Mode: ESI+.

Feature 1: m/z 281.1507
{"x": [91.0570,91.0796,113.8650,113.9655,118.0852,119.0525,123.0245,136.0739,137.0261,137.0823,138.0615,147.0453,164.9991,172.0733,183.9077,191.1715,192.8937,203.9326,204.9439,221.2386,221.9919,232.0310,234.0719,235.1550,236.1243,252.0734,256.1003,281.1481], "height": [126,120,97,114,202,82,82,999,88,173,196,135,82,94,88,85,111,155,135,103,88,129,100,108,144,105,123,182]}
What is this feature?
Ion formula probably C14H21N2O4+. A better scan would help confirm this. It comes off at 1.1 min.

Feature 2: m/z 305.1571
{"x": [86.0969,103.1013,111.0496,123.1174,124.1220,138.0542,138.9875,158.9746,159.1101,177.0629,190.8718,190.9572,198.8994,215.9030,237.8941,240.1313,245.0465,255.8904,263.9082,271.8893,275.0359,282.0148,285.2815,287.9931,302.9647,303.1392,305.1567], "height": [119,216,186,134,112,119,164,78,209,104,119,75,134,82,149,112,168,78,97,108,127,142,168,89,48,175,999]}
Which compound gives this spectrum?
Small ions: 123.1174 C9H15+, 86.0969 C5H12N+. Commonly read as 86.0969 (leucine or isoleucine immonium), though other structures fit. It comes off at 1.4 min.

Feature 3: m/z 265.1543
{"x": [81.0708,93.0700,96.9926,100.0750,103.0541,107.0131,120.0813,121.0845,159.1180,164.9106,172.9879,177.1145,188.9713,197.0325,219.1516,231.9991,242.0838,243.1295,265.1572], "height": [27,28,36,31,173,32,999,103,32,34,38,36,31,28,29,34,32,22,117], "ion": ["","","","","C8H7+","","C8H10N+","","","","","","","","","","","","precursor"]}
Best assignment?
[M+H]+ of C14H20N2O3; a weak lead is Phenylalanylvaline, CC(C)C(NC(=O)C(N)Cc1ccccc1)C(=O)O or something close to it. Confidence 0.65. It comes off at 2.2 min.
Structure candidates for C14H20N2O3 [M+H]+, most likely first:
  Phenylalanylvaline, CC(C)C(NC(=O)C(N)Cc1ccccc1)C(=O)O: 0.65
  none of these: 0.35

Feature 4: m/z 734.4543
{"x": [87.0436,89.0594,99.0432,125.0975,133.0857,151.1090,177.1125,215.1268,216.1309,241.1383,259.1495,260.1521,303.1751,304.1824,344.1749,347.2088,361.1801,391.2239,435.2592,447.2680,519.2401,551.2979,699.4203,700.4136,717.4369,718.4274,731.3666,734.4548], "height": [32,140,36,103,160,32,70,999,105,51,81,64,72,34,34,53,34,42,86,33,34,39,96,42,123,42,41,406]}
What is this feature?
Ion formula probably C33H68NO16+. A better scan would help confirm this. It comes off at 3.0 min.

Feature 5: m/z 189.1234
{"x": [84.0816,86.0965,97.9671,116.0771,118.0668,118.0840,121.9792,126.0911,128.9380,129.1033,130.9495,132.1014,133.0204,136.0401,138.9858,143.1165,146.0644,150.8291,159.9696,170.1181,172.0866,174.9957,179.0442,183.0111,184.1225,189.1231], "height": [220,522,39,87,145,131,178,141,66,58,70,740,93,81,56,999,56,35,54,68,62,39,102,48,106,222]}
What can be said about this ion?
C8H17N2O3+; most likely C8H16N2O3 as [M+H]+. No structure assigned. It comes off at 0.8 min.

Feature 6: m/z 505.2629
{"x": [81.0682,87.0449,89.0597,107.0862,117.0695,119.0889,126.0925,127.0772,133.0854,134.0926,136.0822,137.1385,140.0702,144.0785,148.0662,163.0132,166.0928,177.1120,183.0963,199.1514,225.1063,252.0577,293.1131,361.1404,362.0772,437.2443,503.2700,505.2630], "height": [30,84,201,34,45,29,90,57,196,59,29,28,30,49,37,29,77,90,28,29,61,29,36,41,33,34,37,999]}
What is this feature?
Small ions: 117.0695 C9H9+, 107.0862 C8H11+, 89.0597 C4H9O2+. Commonly read as 89.0597 (polyethylene glycol unit), though other structures fit. It comes off at 2.8 min.

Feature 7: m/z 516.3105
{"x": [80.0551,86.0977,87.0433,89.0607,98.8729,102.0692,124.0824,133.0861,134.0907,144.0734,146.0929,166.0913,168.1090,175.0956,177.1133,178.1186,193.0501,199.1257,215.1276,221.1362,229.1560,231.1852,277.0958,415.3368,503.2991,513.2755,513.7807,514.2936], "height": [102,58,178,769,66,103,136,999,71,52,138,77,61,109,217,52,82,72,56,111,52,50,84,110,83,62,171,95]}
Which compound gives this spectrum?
Small ions: 146.0929 C5H12N3O2+, 133.0861 C6H13O3+. Commonly read as 133.0861 (polyethylene glycol unit), though other structures fit. It comes off at 2.8 min.

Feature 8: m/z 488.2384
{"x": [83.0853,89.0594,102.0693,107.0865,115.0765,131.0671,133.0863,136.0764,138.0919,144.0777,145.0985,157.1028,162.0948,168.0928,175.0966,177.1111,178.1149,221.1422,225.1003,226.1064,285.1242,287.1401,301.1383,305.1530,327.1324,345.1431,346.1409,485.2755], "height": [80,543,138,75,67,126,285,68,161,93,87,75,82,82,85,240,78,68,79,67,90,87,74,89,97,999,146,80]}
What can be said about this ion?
Small ions: 138.0919 C8H12NO+, 133.0863 C6H13O3+, 89.0594 C4H9O2+, 83.0853 C6H11+. Commonly read as 133.0863 (polyethylene glycol unit), 89.0594 (polyethylene glycol unit), though other structures fit. It comes off at 2.9 min.

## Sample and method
Species: Homo sapiens
Mass spectrometer: maXis
Extract: 90% ethanol
Material: feces (swab extract)
Study: AMG 500 09202016
